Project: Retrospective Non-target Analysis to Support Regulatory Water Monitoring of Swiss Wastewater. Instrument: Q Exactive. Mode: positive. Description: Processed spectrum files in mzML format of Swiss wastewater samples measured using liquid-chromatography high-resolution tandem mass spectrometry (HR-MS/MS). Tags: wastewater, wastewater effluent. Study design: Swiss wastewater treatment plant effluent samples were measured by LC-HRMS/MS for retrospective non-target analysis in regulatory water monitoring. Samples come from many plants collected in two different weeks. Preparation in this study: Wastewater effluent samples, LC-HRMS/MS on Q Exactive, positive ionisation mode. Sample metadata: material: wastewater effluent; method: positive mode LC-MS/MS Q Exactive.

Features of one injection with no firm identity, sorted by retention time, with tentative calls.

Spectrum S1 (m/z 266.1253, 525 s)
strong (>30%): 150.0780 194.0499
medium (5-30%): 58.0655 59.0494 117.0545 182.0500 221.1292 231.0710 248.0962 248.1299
Ion formula C11H16N5O3+; adduct and structure open. This scan alone may not settle the call.

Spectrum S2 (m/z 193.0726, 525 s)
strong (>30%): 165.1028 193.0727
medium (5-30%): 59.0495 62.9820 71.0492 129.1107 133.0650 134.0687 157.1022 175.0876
Tentative composition C8H9N4O2+. This scan alone may not settle the call.

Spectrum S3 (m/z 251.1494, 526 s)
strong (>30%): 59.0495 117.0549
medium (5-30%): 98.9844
Ion C11H23O6+, likely [M+H]+ of C11H22O6; structure open. Estimated probability 0.84.
Fragment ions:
  m/z 59.0495 C3H7O+ (loss of C8H16O5)
  m/z 117.0549 C5H9O3+ (loss of C6H14O3)

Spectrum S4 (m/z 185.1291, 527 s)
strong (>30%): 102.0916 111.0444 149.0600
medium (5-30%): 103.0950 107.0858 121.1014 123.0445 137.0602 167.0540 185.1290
Tentative composition C9H17N2O2+. Estimated probability 0.89.
Fragment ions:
  m/z 102.0916 C5H12NO+ (loss of C4H5NO)
  m/z 107.0858 C8H11+ (loss of CH6N2O2)
  m/z 111.0444 C6H7O2+ (loss of C3H10N2)
  m/z 185.1290 precursor

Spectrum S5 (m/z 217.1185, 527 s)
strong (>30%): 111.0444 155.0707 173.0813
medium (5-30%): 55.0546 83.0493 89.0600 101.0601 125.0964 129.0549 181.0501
Tentative formulas, best first: C9H17N2O4+ 0.29. Low-mass fragments fit 173.0813 C8H13O4+, 155.0707 C8H11O3+, 129.0549 C6H9O3+, 125.0964 C8H13O+, 111.0444 C6H7O2+, 101.0601 C5H9O2+, 89.0600 C4H9O2+, 83.0493 C5H7O+, 55.0546 C4H7+.

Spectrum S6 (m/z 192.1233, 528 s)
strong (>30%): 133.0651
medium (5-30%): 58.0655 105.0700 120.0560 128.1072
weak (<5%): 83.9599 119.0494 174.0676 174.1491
Tentative composition C8H18NO4+. This spectrum alone may not be enough to confirm it.

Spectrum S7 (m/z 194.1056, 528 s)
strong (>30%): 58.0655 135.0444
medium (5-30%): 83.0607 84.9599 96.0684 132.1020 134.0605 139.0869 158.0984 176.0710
Low-mass fragments fit 139.0869 C7H11N2O+, 83.0607 C4H7N2+, 58.0655 C3H8N+.

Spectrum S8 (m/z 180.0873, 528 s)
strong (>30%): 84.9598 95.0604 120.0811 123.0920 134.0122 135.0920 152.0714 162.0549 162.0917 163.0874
Low-mass fragments fit 95.0604 C5H7N2+.

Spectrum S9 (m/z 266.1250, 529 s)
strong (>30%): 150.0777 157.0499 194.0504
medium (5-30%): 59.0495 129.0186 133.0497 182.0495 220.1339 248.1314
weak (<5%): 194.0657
Tentative composition C11H16N5O3+.

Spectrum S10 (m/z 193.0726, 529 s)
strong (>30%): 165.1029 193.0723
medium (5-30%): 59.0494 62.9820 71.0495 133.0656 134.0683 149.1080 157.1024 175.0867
Tentative composition C8H9N4O2+. This scan alone may not settle the call.

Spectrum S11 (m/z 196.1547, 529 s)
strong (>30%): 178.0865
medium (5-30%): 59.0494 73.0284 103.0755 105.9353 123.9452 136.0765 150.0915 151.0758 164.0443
Tentative composition C8H22NO4+. This spectrum alone may not be enough to confirm it.

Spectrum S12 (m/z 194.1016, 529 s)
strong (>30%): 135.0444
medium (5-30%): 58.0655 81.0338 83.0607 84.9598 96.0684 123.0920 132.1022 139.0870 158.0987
Low-mass fragments fit 132.1022 C6H14NO2+, 83.0607 C4H7N2+, 58.0655 C3H8N+.

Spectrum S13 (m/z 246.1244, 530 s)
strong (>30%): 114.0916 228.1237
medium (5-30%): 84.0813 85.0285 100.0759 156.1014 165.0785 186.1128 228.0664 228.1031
Low-mass fragments fit 114.0916 C6H12NO+, 100.0759 C5H10NO+, 85.0285 C4H5O2+, 84.0813 C5H10N+.

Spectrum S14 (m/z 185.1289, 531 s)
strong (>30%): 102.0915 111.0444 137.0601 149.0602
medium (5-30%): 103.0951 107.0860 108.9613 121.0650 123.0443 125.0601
Tentative composition C9H17N2O2+.

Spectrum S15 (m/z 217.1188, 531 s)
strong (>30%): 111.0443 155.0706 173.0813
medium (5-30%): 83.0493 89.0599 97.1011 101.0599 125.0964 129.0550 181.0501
Low-mass fragments fit 173.0813 C8H13O4+, 155.0706 C8H11O3+, 129.0550 C6H9O3+, 125.0964 C8H13O+, 111.0443 C6H7O2+, 101.0599 C5H9O2+, 97.1011 C7H13+, 89.0599 C4H9O2+, 83.0493 C5H7O+.

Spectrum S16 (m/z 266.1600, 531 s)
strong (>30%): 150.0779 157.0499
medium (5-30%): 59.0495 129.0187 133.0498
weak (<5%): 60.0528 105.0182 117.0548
Low-mass fragments fit 150.0779 C6H8N5+, 133.0498 C5H9O4+, 59.0495 C3H7O+.

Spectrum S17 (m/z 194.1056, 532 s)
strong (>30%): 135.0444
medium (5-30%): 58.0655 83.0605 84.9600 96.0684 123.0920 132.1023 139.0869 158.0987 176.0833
Low-mass fragments fit 139.0869 C7H11N2O+, 123.0920 C7H11N2+, 83.0605 C4H7N2+, 58.0655 C3H8N+.

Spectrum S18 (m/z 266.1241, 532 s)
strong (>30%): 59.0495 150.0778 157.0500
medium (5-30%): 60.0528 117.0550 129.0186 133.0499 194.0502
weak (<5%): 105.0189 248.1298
Tentative composition C11H16N5O3+.

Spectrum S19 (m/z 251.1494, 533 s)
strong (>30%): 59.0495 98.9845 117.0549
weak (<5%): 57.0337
Ion C11H23O6+, likely [M+H]+ of C11H22O6; structure open. Estimated probability 0.83.
Fragment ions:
  m/z 59.0495 C3H7O+ (loss of C8H16O5)
  m/z 117.0549 C5H9O3+ (loss of C6H14O3)

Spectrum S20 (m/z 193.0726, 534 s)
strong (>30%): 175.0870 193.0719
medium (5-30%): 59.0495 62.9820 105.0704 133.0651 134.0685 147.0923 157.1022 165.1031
Tentative composition C8H9N4O2+. This spectrum alone may not be enough to confirm it.

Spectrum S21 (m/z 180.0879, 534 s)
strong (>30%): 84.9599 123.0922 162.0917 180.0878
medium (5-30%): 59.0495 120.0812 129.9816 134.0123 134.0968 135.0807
Low-mass fragments fit 135.0807 C9H11O+, 134.0968 C9H12N+, 123.0922 C7H11N2+, 120.0812 C8H10N+, 59.0495 C3H7O+.

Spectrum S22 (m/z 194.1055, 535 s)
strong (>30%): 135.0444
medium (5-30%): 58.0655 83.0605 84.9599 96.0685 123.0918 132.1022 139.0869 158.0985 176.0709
Low-mass fragments fit 139.0869 C7H11N2O+, 123.0918 C7H11N2+, 83.0605 C4H7N2+, 58.0655 C3H8N+.

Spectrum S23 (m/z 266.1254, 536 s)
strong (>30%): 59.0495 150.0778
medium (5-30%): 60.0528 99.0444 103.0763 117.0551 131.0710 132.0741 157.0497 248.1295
Ion C11H16N5O3+, likely [M+H]+ of C11H15N5O3; structure open. This scan alone may not settle the call. Estimated probability 0.92.
Structure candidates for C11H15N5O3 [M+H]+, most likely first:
  N6-Methyl-deoxyadenosine, CNc1ncnc2c1ncn2C1CC(O)C(CO)O1 (20%)
  other (80%)
Fragment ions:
  m/z 59.0495 C3H7O+
  m/z 99.0444 C5H7O2+ (loss of C6H9N5O)
  m/z 103.0763 C5H11O2+ (loss of C6H5N5O)
  m/z 117.0551 C5H9O3+ (loss of C6H7N5)
  m/z 131.0710 C6H11O3+ (loss of C5H5N5)
  m/z 150.0778 C6H8N5+ (loss of C5H8O3)

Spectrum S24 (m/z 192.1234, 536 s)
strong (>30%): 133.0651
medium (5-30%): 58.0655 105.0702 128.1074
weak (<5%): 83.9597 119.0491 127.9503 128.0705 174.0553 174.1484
Tentative composition C8H18NO4+. This spectrum alone may not be enough to confirm it.

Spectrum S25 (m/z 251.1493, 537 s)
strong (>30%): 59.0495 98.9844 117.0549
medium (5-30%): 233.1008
Ion C11H23O6+, likely [M+H]+ of C11H22O6; structure open. Estimated probability 0.84.
Fragment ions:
  m/z 59.0495 C3H7O+ (loss of C8H16O5)
  m/z 117.0549 C5H9O3+ (loss of C6H14O3)

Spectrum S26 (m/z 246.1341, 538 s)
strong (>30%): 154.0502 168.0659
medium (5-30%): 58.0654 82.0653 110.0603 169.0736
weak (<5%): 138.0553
Low-mass fragments fit 110.0603 C6H8NO+, 82.0653 C5H8N+, 58.0654 C3H8N+.

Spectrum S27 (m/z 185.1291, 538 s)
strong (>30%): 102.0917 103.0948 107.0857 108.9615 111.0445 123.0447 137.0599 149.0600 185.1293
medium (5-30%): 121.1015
Tentative composition C9H17N2O2+. Estimated probability 0.89.
Fragment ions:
  m/z 102.0917 C5H12NO+ (loss of C4H5NO)
  m/z 107.0857 C8H11+ (loss of CH6N2O2)
  m/z 111.0445 C6H7O2+ (loss of C3H10N2)
  m/z 185.1293 precursor

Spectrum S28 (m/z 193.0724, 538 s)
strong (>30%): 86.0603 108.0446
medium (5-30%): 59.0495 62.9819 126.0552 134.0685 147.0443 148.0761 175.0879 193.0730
Tentative composition C8H9N4O2+. This spectrum alone may not be enough to confirm it.

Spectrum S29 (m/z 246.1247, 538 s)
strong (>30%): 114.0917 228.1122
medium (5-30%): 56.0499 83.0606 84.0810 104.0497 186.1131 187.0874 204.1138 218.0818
Losses from the precursor: C2H2O to 204.1138. Low-mass fragments fit 114.0917 C6H12NO+, 104.0497 C7H6N+, 84.0810 C5H10N+, 83.0606 C4H7N2+, 56.0499 C3H6N+.

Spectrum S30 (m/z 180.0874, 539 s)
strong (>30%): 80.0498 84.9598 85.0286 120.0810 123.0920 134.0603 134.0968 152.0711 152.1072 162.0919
Unassigned.

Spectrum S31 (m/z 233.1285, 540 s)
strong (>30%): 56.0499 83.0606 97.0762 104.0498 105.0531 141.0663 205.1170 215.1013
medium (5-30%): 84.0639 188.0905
Low-mass fragments fit 141.0663 C6H9N2O2+, 104.0498 C7H6N+, 97.0762 C5H9N2+, 83.0606 C4H7N2+, 56.0499 C3H6N+.

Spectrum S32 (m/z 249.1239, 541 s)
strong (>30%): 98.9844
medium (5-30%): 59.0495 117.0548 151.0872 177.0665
Low-mass fragments fit 151.0872 C8H11N2O+, 117.0548 C5H9O3+, 59.0495 C3H7O+.

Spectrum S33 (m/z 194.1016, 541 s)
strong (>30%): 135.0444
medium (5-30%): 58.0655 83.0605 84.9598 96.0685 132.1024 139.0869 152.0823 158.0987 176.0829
Low-mass fragments fit 132.1024 C6H14NO2+, 83.0605 C4H7N2+, 58.0655 C3H8N+.

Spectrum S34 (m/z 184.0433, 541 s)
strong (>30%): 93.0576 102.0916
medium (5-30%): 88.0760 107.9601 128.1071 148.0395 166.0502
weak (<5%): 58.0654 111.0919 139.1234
No annotation.
